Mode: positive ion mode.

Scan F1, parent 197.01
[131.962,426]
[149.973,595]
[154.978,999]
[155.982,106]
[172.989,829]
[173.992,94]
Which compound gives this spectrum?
Likely inorganic or metal-containing ion. Estimated probability 0.80. Eluted at 571 s.

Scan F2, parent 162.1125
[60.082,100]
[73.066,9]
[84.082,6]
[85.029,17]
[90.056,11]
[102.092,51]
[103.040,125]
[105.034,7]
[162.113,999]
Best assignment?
Fragments with one fitting formula: 103.040 C4H7O3+, 102.092 C5H12NO+, 90.056 C3H8NO2+. No formula scored well. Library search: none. Eluted at 575 s.

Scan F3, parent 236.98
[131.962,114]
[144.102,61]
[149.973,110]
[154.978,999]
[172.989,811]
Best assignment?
Likely inorganic or metal-containing ion. Estimated probability 0.80. Eluted at 615 s.

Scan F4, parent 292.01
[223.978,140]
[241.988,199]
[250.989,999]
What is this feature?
Likely inorganic or metal-containing ion. Estimated probability 0.80. Eluted at 634 s.

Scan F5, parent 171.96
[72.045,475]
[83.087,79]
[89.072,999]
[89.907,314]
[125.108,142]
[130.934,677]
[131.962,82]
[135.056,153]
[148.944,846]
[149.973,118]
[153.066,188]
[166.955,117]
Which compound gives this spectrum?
No formula scored well. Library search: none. Eluted at 635 s.

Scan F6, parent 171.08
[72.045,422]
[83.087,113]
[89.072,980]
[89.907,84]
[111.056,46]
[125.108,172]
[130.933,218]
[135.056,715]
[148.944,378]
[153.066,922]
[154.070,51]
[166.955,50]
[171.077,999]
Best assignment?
No formula scored well. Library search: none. Eluted at 639 s.

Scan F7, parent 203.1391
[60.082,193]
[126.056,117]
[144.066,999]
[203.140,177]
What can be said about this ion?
Fragments with one fitting formula: 144.066 C6H10NO3+. No formula scored well. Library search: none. Eluted at 670 s.

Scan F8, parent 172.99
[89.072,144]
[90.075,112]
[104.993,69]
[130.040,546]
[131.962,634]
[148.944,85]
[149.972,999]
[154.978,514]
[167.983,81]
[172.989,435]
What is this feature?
Likely inorganic or metal-containing ion. Estimated probability 0.80. Eluted at 752 s.

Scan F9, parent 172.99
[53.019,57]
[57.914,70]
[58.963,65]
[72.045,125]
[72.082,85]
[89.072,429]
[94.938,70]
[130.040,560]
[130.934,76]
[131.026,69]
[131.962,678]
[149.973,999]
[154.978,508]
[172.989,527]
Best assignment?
Likely inorganic or metal-containing ion. Estimated probability 0.80. Eluted at 774 s.

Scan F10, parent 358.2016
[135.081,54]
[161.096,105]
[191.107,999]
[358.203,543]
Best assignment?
Fragments with one fitting formula: 161.096 C11H13O+, 135.081 C9H11O+. No formula scored well. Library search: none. Eluted at 775 s.

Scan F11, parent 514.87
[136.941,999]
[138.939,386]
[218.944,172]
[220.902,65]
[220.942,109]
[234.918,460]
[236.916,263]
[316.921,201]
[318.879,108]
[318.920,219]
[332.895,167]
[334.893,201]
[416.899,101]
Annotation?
Likely inorganic or metal-containing ion. Estimated probability 0.80. Eluted at 862 s.

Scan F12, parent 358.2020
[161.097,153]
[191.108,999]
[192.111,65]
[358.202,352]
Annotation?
No formula scored well. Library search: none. Eluted at 1034 s.

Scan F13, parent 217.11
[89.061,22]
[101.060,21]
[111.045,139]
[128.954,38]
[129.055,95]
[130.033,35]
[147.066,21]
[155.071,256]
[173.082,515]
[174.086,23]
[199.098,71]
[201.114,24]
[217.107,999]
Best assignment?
Fragments with one fitting formula: 111.045 C6H7O2+. No formula scored well. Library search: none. Eluted at 1079 s.

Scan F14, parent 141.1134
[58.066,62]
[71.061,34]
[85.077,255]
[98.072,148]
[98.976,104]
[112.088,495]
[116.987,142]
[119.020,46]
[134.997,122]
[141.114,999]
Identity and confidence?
Fragments with one fitting formula: 112.088 C5H10N3+, 85.077 C4H9N2+. No formula scored well. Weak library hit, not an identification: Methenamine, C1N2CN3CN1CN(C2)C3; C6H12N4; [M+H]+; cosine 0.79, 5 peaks. Eluted at 1290 s.

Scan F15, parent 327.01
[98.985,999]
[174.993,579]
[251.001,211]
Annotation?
No formula scored well. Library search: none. Eluted at 1495 s.

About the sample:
Organism or sample type: Avena barbata
MS platform: Q Exactive
Preparation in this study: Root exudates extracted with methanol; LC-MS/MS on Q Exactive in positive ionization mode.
Time: 12 weeks
Method: positive mode, MS/MS, Q Exactive
Material: root exudate
Setting: hydroponic culture
Extract: methanol
Data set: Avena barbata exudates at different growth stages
